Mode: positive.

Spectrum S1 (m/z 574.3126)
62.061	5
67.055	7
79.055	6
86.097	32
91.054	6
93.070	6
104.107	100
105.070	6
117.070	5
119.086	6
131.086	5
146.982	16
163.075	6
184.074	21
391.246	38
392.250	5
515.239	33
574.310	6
Assigned ions: 515.239 C23H41NaO9P+, 391.246 C21H36NaO5+, 146.982 C2H5NaO4P+, 104.107 C5H14NO+, 86.097 C5H12N+, 67.055 C5H7+. A weak lead: LPC 18:2;O2, C26H50NO9P, [M+Na]+. (p = 0.76). It comes off at 268 s.

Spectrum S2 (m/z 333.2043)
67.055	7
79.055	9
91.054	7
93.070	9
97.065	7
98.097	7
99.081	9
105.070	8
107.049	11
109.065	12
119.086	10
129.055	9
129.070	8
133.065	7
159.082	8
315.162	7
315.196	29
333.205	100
Ion formula probably C18H30NaO4+. This spectrum alone may not be enough to confirm it. (p = 0.58). It comes off at 272 s.

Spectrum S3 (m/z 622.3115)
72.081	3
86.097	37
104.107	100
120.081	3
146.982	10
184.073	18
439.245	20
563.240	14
A weak lead: PC 22:5;O, C30H50NO9P, [M+Na]+. (p = 0.63). It comes off at 280 s.

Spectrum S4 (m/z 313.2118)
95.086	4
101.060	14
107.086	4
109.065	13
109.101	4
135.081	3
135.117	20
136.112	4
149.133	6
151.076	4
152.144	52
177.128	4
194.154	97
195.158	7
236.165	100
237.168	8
Ion formula probably C16H29N2O4+. Another ion of the same compound would help confirm this. (p = 0.74). It comes off at 280 s.

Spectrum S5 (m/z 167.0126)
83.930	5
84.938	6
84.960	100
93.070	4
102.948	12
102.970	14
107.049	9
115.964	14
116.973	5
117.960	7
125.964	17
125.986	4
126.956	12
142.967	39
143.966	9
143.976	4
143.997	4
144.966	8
Reads as inorganic or metal-containing ion. (p = 0.80). It comes off at 273 s.

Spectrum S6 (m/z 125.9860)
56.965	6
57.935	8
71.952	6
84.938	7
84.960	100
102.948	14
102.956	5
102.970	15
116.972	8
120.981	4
Reads as inorganic or metal-containing ion. (p = 0.80). It comes off at 273 s.

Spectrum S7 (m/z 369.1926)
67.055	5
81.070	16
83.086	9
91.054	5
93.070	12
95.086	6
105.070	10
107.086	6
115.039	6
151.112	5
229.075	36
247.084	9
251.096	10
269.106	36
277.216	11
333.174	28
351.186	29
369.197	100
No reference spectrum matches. No confident formula. By mass alone: 105.070 C8H9+, 95.086 C7H11+, 93.070 C7H9+, 83.086 C6H11+, 81.070 C6H9+. It comes off at 265 s.

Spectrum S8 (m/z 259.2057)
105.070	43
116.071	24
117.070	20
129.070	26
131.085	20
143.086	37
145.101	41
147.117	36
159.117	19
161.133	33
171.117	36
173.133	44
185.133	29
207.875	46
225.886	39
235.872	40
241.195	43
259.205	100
Composition C18H27O+; not identified further. (p = 1.00). It comes off at 265 s.

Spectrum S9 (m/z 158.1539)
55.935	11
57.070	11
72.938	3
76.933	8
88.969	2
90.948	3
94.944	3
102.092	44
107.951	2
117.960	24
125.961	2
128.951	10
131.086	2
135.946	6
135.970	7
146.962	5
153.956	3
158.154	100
Likely formula C9H19NO ([M+H]+, ion C9H20NO+). It comes off at 276 s.

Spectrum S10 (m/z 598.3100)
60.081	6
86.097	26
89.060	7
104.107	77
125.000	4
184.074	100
Ion formula probably C28H50NNaO9P+. Another ion of the same compound would help confirm this. (p = 0.52). It comes off at 267 s.

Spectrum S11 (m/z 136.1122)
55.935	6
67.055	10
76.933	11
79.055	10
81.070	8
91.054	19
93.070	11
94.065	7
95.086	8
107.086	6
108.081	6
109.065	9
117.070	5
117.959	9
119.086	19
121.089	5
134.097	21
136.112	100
Main product ions: 119.086 C9H11+, 93.070 C7H9+, 91.054 C7H7+, 67.055 C5H7+. Composition C9H14N+; not identified further. (p = 0.99). It comes off at 267 s.

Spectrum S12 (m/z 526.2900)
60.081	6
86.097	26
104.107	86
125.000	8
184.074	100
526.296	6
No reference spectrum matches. No confident formula. By mass alone: 104.107 C5H14NO+, 86.097 C5H12N+, 60.081 C3H10N+. It comes off at 276 s.

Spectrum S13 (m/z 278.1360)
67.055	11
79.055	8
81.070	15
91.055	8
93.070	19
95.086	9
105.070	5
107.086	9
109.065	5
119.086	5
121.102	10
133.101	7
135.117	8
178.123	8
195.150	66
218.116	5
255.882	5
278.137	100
Ion formula probably C13H21NNaO4+. This scan alone may not settle the call. (p = 0.67). It comes off at 268 s.

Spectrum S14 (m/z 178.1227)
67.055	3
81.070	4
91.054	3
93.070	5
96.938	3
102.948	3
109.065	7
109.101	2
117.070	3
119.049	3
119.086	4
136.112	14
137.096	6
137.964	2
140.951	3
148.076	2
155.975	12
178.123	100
Ion formula probably C11H16NO+. (p = 0.69). It comes off at 278 s.

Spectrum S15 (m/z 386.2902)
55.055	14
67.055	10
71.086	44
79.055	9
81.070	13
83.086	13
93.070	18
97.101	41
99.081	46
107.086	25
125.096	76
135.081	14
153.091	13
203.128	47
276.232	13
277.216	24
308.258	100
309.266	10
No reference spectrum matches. Candidate ion formulas, none certain: C21H40NO5+ (100% of fragment height). If C21H40NO5+: peaks explained: 308.258 C19H34NO2+, 203.128 C10H19O4+, 125.096 C8H13O+. It comes off at 279 s.

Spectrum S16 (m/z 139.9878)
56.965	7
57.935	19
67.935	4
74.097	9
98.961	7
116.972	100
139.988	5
Reads as inorganic or metal-containing ion. This scan alone may not settle the call. (p = 0.78). It comes off at 272 s.

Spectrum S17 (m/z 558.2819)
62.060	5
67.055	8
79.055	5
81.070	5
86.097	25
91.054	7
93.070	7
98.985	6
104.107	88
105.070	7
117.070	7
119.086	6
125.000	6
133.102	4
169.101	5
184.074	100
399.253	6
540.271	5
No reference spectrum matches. Candidate ion formulas, none certain: C27H45NO9P+ (100% of fragment height); C29H40N3O8+ (93% of fragment height). If right, neutral C27H44NO9P, [M+H]+. By mass alone: 117.070 C9H9+, 104.107 C5H14NO+, 91.054 C7H7+, 86.097 C5H12N+, 67.055 C5H7+. It comes off at 267 s.

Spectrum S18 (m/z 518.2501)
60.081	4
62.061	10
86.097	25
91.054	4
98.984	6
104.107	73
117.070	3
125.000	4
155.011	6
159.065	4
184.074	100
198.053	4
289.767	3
Ion formula probably C24H41NO9P+. Likely class: Glycerophospholipids. (p = 0.69). It comes off at 279 s.

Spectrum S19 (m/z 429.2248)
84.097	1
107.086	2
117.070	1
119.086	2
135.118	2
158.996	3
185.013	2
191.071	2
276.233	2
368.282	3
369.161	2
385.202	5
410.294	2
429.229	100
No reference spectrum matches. No confident formula. By mass alone: 135.118 C10H15+, 119.086 C9H11+, 117.070 C9H9+, 107.086 C8H11+. It comes off at 265 s.

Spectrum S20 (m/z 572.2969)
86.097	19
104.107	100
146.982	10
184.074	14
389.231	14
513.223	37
Fragments: 513.223 C23H39NaO9P+, 104.107 C5H14NO+, 86.097 C5H12N+. Ion formula probably C26H48NNaO9P+. (p = 0.56). It comes off at 277 s.

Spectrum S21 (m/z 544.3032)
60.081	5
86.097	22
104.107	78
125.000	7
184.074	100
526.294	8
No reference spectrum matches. No confident formula. By mass alone: 104.107 C5H14NO+, 86.097 C5H12N+, 60.081 C3H10N+. It comes off at 276 s.

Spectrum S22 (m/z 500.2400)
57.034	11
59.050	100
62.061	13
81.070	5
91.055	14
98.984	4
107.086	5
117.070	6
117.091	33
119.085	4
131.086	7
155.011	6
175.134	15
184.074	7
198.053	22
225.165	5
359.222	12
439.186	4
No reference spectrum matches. Candidate ion formulas, none certain: C24H39NO8P+ (97% of fragment height). Neutral losses: C2H8NO4P to 359.222. By mass alone: 117.091 C6H13O2+, 91.055 C7H7+, 62.061 C2H8NO+, 59.050 C3H7O+, 57.034 C3H5O+. It comes off at 277 s.

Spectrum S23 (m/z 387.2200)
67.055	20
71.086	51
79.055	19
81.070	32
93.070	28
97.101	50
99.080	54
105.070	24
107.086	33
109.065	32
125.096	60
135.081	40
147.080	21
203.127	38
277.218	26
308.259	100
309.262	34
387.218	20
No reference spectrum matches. No confident formula. By mass alone: 135.081 C9H11O+, 125.096 C8H13O+, 99.080 C6H11O+, 97.101 C7H13+, 71.086 C5H11+. It comes off at 277 s.

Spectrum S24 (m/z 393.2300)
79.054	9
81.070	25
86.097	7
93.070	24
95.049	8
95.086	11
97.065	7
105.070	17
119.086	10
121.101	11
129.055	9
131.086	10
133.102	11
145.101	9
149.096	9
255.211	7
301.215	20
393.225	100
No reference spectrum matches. No confident formula. By mass alone: 133.102 C10H13+, 105.070 C8H9+, 95.086 C7H11+, 93.070 C7H9+, 81.070 C6H9+. It comes off at 275 s.

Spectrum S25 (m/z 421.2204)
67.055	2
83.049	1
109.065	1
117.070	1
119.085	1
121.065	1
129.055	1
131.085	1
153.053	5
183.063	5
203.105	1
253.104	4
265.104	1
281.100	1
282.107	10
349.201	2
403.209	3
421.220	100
Ion formula probably C21H34NaO7+. (p = 0.78). It comes off at 265 s.

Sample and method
Organism: Mus musculus
Mass spectrometer: Q Exactive
Study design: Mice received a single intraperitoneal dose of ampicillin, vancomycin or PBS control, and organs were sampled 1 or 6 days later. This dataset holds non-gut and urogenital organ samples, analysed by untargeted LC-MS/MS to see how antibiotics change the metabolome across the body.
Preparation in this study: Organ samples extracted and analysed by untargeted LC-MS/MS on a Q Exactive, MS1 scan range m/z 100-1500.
Sex: female
Material: heart
Data set: ABX 3D Mouse Plates 22-28
Keywords: 3DMouse
Accession: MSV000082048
